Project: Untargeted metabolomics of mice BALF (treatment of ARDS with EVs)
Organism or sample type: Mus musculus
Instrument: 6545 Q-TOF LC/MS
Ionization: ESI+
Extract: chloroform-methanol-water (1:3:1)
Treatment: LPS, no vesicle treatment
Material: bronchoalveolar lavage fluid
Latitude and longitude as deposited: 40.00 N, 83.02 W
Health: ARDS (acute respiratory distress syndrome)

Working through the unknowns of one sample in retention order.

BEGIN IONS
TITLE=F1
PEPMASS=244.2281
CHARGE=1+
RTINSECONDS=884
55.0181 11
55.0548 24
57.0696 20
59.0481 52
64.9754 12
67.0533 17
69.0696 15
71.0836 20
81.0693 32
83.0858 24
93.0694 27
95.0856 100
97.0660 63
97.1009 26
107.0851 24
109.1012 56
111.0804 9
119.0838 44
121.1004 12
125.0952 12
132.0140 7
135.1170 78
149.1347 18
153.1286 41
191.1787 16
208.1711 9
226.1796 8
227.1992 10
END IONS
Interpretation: Ion C14H30NO2+, likely [M+NH4]+ of C14H26O2; structure open. Confidence 0.79.
Peak formulas, by exact mass: 55.0181 C3H3O+; 55.0548 C4H7+; 57.0696 C4H9+; 59.0481 C3H7O+; 67.0533 C5H7+; 69.0696 C5H9+; 81.0693 C6H9+; 83.0858 C6H11+; 93.0694 C7H9+; 95.0856 C7H11+; 97.0660 C6H9O+; 97.1009 C7H13+; 107.0851 C8H11+; 109.1012 C8H13+; 111.0804 C7H11O+; 121.1004 C9H13+; 125.0952 C8H13O+; 191.1787 C14H23+ (2 H2O + NH3 lost); 227.1992 C14H27O2+ (NH3 lost)

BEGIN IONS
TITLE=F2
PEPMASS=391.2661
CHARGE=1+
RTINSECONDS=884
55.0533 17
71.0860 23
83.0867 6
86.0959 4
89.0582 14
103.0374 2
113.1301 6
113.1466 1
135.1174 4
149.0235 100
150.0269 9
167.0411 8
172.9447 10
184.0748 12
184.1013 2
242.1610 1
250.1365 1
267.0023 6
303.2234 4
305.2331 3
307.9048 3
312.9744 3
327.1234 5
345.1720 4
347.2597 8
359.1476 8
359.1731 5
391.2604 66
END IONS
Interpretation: Unknown.

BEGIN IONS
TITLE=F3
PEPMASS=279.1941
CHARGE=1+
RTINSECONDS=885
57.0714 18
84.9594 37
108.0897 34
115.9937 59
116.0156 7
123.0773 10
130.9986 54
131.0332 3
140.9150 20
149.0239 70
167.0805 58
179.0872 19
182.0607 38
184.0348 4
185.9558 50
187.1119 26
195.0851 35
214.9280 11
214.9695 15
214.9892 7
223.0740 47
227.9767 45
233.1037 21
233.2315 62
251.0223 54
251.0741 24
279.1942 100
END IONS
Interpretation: Tentative composition C15H28NaO3+. This ion alone may not settle the call. Some main peaks are unassigned, so the spectrum may be mixed.

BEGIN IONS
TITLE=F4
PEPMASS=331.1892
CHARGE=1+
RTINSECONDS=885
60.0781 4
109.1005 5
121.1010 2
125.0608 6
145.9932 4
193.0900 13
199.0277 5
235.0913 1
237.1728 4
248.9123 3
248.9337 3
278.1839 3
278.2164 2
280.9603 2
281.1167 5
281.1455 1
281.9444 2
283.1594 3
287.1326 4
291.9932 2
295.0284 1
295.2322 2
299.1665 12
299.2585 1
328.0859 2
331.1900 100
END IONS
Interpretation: No confident match or formula.

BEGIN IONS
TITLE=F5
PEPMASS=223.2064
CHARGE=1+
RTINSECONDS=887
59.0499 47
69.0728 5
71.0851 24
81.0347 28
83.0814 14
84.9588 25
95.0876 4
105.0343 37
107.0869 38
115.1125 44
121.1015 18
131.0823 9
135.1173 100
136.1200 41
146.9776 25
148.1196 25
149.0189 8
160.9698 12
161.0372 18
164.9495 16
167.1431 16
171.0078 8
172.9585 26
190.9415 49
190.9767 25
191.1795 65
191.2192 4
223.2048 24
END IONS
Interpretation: Ion C15H27O+, likely [M+H]+ of C15H26O; structure open. Confidence 0.77.
Peak formulas, by exact mass: 59.0499 C3H7O+; 71.0851 C5H11+; 81.0347 C5H5O+; 107.0869 C8H11+; 115.1125 C7H15O+; 121.1015 C9H13+; 135.1173 C10H15+ (C5H12O lost); 167.1431 C11H19O+ (C4H8 lost); 191.1795 C14H23+ (CH4O lost); 223.2048 C15H27O+ (precursor)

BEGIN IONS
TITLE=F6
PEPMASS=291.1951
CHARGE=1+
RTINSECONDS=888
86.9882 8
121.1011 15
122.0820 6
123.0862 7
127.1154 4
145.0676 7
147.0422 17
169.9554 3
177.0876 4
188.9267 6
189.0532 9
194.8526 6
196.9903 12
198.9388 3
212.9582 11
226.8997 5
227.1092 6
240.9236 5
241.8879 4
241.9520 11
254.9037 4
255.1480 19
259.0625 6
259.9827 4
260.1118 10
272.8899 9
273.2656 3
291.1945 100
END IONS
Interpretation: Tentative composition C16H28NaO3+. This ion alone may not settle the call.

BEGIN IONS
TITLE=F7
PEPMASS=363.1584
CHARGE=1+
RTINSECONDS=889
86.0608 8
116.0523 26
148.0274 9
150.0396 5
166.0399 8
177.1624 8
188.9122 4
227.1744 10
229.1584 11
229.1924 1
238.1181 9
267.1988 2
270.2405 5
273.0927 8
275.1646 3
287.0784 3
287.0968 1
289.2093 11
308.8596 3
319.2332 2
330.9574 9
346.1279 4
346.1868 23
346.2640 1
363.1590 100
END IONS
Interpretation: The ion is C21H24NaO4+. This ion alone may not settle the call.

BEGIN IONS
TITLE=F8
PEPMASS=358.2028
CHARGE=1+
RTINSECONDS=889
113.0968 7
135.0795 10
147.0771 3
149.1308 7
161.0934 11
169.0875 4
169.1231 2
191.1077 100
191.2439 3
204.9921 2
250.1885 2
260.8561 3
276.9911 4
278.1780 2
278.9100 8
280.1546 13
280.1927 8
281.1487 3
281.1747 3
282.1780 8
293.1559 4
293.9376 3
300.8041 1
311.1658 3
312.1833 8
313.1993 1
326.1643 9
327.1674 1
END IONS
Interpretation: [M+NH4]+ of C21H24O4; best candidate, uncertain: Bisphenol A diglycidyl ether, CC(C)(c1ccc(OCC2CO2)cc1)c1ccc(OCC2CO2)cc1. Confidence 0.68.
Peak formulas, by exact mass: 113.0968 C7H13O+; 135.0795 C9H11O+; 191.1077 C12H15O2+; 280.1546 C15H22NO4+ (C6H6 lost)
Chance of each structure for C21H24O4 [M+NH4]+: Bisphenol A diglycidyl ether, CC(C)(c1ccc(OCC2CO2)cc1)c1ccc(OCC2CO2)cc1 68%; CC(C)(c1ccc(OCC2CO2)cc1)c1ccc(OC2COC2)cc1 4%; CC1(Oc2ccc(C(C)(C)c3ccc(OC4(C)CO4)cc3)cc2)CO1 3%; none of these 25%

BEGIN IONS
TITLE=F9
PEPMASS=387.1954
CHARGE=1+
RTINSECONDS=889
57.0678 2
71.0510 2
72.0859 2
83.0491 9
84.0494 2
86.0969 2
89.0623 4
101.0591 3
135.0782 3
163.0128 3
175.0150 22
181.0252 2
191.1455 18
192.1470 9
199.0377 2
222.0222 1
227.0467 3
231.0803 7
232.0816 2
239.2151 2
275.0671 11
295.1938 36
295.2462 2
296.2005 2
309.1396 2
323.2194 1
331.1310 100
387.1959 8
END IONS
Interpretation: Tentative composition C21H27N2O5+. This scan alone may not settle the call. Confidence 0.71.
Peak formulas, by exact mass: 83.0491 C5H7O+; 275.0671 C13H11N2O5+; 331.1310 C17H19N2O5+ (C4H8 lost); 387.1959 C21H27N2O5+ (precursor)

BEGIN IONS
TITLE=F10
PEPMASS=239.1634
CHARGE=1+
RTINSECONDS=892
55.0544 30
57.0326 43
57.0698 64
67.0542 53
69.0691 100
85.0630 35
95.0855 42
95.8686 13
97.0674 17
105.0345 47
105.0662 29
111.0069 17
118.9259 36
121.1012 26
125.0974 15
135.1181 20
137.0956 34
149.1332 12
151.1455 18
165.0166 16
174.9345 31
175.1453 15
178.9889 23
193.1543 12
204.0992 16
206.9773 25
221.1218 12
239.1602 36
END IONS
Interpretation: Tentative composition C14H23O3+. This spectrum alone may not be enough to confirm it. Confidence 0.74.
Peak formulas, by exact mass: 55.0544 C4H7+; 57.0326 C3H5O+; 57.0698 C4H9+; 67.0542 C5H7+; 69.0691 C5H9+; 95.0855 C7H11+; 105.0345 C7H5O+; 111.0069 C5H3O3+; 121.1012 C9H13+; 125.0974 C8H13O+; 135.1181 C10H15+; 137.0956 C9H13O+; 149.1332 C11H17+ (C3H6O3 lost)

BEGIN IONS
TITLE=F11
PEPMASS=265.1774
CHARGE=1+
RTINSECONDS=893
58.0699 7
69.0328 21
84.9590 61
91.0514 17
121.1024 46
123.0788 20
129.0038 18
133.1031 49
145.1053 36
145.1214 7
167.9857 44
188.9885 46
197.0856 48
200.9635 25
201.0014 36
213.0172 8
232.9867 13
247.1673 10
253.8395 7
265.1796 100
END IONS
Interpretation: Tentative composition C14H26NaO3+. This ion alone may not settle the call. Some main peaks are unassigned, so the spectrum may be mixed.

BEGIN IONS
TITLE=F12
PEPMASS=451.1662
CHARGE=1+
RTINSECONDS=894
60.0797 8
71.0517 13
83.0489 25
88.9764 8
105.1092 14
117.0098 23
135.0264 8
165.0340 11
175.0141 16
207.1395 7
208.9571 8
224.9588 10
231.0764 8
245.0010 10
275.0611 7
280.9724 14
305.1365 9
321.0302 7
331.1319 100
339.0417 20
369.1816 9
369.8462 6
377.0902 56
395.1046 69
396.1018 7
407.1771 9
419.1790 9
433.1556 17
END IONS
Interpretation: Losses from the precursor: H2O to 433.1556, C4H8 to 395.1046.

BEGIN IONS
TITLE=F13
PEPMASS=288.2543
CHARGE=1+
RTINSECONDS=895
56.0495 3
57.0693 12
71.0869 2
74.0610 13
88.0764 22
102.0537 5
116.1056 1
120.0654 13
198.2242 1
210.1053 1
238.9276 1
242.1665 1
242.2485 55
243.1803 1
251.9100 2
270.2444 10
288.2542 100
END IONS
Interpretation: Ion C16H34NO3+, likely [M+H]+ of C16H33NO3; structure open. Confidence 0.95.
Peak formulas, by exact mass: 56.0495 C3H6N+; 57.0693 C4H9+; 74.0610 C3H8NO+; 88.0764 C4H10NO+; 120.0654 C4H10NO3+; 242.2485 C15H32NO+ (CH2O2 lost); 270.2444 C16H32NO2+ (H2O lost); 288.2542 C16H34NO3+ (precursor)
Chance of each structure for C16H33NO3 [M+H]+: 2-[dodecyl(2-hydroxyethyl)amino]acetic acid, CCCCCCCCCCCCN(CCO)CC(=O)O 25%; none of these 75%

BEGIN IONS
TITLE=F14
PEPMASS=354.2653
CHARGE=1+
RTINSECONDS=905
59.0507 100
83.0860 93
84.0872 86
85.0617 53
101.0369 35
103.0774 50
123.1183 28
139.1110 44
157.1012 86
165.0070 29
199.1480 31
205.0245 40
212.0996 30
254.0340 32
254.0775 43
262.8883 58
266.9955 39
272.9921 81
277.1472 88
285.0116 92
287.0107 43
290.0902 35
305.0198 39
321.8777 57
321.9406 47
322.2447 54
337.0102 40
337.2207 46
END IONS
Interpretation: The ion is C20H36NO4+. Some main peaks are unassigned, so the spectrum may be mixed.

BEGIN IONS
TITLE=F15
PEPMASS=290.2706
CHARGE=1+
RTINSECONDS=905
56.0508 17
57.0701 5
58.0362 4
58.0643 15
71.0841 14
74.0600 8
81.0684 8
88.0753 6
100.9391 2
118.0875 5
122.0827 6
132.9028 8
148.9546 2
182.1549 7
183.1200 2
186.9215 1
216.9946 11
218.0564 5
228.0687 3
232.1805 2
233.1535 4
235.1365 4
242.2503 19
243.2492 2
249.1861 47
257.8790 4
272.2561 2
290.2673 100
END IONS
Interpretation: Tentative composition C16H36NO3+.

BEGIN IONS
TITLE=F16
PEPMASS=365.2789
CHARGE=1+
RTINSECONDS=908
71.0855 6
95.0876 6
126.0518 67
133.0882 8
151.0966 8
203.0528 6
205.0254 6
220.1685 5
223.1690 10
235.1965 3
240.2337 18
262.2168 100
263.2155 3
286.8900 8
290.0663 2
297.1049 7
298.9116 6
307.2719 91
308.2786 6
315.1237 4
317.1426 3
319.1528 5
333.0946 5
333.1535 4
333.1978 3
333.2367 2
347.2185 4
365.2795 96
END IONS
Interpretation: Likely Lauramidopropyl betaine, CCCCCCCCCCCC(=O)NCCC[N+](C)(C)CC(=O)[O-] or a close isomer (C19H38N2O3, [M+Na]+). Likely class: Carboxylic acids and derivatives. Confidence 0.90.
Peak formulas, by exact mass: 71.0855 C5H11+; 126.0518 C4H9NNaO2+; 220.1685 C12H23NNaO+; 240.2337 C15H30NO+; 262.2168 C17H28NO+; 307.2719 C17H36N2NaO+ (C2H2O2 lost); 365.2795 C19H38N2NaO3+ (precursor)
Chance of each structure for C19H38N2O3 [M+Na]+: Lauramidopropyl betaine, CCCCCCCCCCCC(=O)NCCC[N+](C)(C)CC(=O)[O-] 90%; none of these 10%

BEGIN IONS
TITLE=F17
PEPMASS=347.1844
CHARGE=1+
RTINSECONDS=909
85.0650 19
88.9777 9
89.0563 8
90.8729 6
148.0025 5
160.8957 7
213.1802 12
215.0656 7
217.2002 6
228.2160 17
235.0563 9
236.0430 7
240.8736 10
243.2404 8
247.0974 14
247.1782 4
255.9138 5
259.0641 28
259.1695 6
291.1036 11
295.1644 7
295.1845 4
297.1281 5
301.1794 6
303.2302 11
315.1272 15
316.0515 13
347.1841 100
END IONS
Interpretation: Losses from the precursor: CH2O2 to 301.1794.

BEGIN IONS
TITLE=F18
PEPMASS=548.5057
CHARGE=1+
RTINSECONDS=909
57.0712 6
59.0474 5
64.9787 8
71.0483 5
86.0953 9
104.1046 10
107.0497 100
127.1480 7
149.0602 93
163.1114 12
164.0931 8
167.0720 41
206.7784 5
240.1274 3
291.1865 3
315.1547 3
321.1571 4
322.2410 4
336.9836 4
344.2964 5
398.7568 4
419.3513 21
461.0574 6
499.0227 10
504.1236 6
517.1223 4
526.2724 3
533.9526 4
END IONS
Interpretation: Likely Irganox 1076, CCCCCCCCCCCCCCCCCCOC(=O)CCc1cc(C(C)(C)C)c(O)c(C(C)(C)C)c1 or a close isomer (C35H62O3, [M+NH4]+). Confidence 0.86.
Peak formulas, by exact mass: 57.0712 C4H9+; 71.0483 C4H7O+; 107.0497 C7H7O+; 127.1480 C9H19+; 149.0602 C9H9O2+; 163.1114 C11H15O+; 419.3513 C27H47O3+
Chance of each structure for C35H62O3 [M+NH4]+: Irganox 1076, CCCCCCCCCCCCCCCCCCOC(=O)CCc1cc(C(C)(C)C)c(O)c(C(C)(C)C)c1 30%; octadecyl 3-(2,3-ditert-butyl-4-hydroxyphenyl)propanoate, CCCCCCCCCCCCCCCCCCOC(=O)CCc1ccc(O)c(C(C)(C)C)c1C(C)(C)C 7%; CCCCCCCCCCCCCCC(CCC)OC(=O)CCc1cc(C(C)(C)C)c(O)c(C(C)(C)C)c1 4%; octadecyl 3-(2,6-ditert-butyl-4-hydroxyphenyl)propanoate, CCCCCCCCCCCCCCCCCCOC(=O)CCc1c(C(C)(C)C)cc(O)cc1C(C)(C)C 3%; CC(C)CCCCCCCCCCCCCCCOC(=O)CCc1cc(C(C)(C)C)c(O)c(C(C)(C)C)c1 3%; none of these 53%

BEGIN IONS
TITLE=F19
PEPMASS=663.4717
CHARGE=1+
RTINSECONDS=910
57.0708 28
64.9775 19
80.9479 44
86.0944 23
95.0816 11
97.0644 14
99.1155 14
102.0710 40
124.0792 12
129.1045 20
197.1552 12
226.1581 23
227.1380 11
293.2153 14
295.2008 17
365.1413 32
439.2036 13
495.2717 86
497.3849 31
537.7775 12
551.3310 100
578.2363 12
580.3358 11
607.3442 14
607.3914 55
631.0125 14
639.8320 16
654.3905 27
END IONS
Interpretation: No annotation.
